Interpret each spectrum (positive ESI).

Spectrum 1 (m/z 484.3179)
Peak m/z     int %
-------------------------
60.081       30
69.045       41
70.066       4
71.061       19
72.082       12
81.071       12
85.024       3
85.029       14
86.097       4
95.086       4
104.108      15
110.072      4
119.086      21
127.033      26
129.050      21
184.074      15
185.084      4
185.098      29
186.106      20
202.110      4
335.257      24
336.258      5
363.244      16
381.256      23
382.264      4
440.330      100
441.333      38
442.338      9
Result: Small ions: 119.086 C9H11+, 85.029 C4H5O2+, 81.071 C6H9+, 72.082 C4H10N+, 71.061 C3H7N2+, 69.045 C3H5N2+, 60.081 C3H10N+. Formula: undetermined. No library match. tR 4.8 min.

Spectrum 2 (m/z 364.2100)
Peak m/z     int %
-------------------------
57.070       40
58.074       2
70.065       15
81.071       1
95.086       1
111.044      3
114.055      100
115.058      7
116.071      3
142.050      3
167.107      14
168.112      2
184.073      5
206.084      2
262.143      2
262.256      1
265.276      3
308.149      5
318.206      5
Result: Formula candidates: C20H30NO5+ 0.62. The first would be C20H29NO5 as [M+H]+. Under C20H30NO5+: assigned ions: 318.206 C19H28NO3+, 308.149 C16H22NO5+, 167.107 C10H15O2+, 114.055 C5H8NO2+, 70.065 C4H8N+, 57.070 C4H9+. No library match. tR 4.8 min.

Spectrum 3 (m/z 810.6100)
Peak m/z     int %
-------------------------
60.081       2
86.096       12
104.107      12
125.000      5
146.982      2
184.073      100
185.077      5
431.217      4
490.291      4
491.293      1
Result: Small ions: 104.107 C5H14NO+, 86.096 C5H12N+. Formula: undetermined. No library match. tR 4.8 min.

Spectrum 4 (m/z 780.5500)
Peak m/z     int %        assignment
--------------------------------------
57.070       3
60.081       2
67.055       3
69.070       1
71.073       2
71.086       2
81.070       4            C6H9+
83.086       2
85.101       2
86.096       31           C5H12N+
87.100       1
95.086       4            C7H11+
104.107      3
109.101      3
125.000      5            C2H6O4P+
146.982      47
147.985      1
184.073      100          C5H15NO4P+
185.078      2
575.498      2
597.485      8
598.485      3
721.479      4            C41H70O8P+
722.480      2
780.552      3            precursor
Result: Tentatively the lipid PC 36:5 (C44H78NO8P, [M+H]+). (p = 0.68). tR 4.8 min.

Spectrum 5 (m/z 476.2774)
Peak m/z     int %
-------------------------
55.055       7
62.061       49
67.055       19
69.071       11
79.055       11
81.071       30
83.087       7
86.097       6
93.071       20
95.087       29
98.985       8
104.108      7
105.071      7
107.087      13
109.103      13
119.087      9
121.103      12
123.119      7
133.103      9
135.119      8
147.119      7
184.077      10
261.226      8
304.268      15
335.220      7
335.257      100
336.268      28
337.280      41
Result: The ion is C23H43NO7P+. A better scan would help confirm this. tR 4.9 min.

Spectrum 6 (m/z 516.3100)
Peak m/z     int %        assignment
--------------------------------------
60.081       5            C3H10N+
81.070       1
86.096       22           C5H12N+
95.085       1
104.107      100          C5H14NO+
105.110      1
125.000      6            C2H6O4P+
146.982      6
184.073      83           C5H15NO4P+
311.257      2
457.232      7            C23H38O7P+
458.235      2
500.313      4
516.306      2            precursor
Result: Tentatively the lipid LPC 18:4 (C26H46NO7P, [M+H]+). (p = 0.69). tR 4.9 min.

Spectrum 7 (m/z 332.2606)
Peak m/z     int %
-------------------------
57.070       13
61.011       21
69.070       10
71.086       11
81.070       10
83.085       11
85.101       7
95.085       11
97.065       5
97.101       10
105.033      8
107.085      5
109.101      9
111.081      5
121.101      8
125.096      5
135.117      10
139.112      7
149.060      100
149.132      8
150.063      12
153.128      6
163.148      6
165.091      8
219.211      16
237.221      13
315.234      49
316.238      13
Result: Mass differences fit NH3 to 315.234. Small ions: 125.096 C8H13O+, 121.101 C9H13+, 111.081 C7H11O+, 109.101 C8H13+, 107.085 C8H11+, 97.101 C7H13+, 95.085 C7H11+, 85.101 C6H13+, 83.085 C6H11+, 81.070 C6H9+, 71.086 C5H11+, 69.070 C5H9+, 57.070 C4H9+. Formula candidates: C18H38NO2S+ 0.25. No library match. tR 4.9 min.

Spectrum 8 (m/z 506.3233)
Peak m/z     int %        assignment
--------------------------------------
57.071       4            C4H9+
60.082       4            C3H10N+
69.071       5            C5H9+
71.073       1
72.045       2
81.071       6            C6H9+
83.086       5            C6H11+
86.096       27           C5H12N+
87.100       2
95.086       6            C7H11+
97.102       4
104.107      100          C5H14NO+
105.110      7
109.102      3
111.118      4
123.118      4
125.000      8            C2H6O4P+
125.133      1
146.982      10
184.073      92           C5H15NO4P+
185.079      5
240.101      3
300.265      2
446.244      6
447.245      1
447.355      1
488.320      2
506.322      7            precursor
Result: Ion C25H49NO7P+, likely [M+H]+ of C25H48NO7P; structure open. Class: Glycerophospholipids. (p = 0.96). tR 4.9 min.

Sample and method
Organism or sample type: Homo sapiens
Mass spectrometer: Q Exactive
Preparation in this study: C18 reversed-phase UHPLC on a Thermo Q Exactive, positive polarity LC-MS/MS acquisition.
Method: C18 RP-UHPLC, positive mode, Q Exactive
Material: blood plasma
Project: ONR HumanStudy
